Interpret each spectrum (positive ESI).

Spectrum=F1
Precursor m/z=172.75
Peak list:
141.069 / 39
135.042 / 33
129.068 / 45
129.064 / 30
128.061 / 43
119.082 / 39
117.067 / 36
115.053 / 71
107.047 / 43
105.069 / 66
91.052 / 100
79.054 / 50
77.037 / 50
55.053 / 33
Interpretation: No confident match or formula. Eluted at 16.7 min.

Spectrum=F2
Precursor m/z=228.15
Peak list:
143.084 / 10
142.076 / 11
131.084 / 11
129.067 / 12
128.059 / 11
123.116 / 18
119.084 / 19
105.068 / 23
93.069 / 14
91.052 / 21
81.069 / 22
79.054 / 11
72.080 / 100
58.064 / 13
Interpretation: By mass alone: 79.054 C6H7+. Eluted at 16.7 min.

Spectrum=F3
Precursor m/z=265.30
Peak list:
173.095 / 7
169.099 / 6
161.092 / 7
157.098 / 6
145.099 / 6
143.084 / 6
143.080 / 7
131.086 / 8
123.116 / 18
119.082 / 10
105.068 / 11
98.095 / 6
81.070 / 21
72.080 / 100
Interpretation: Not annotated. Eluted at 16.7 min.

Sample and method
Study organism: Water
Material: drinking water passive sampler extract
Method: in-house method, reversed-phase LC-HRMS
Accession: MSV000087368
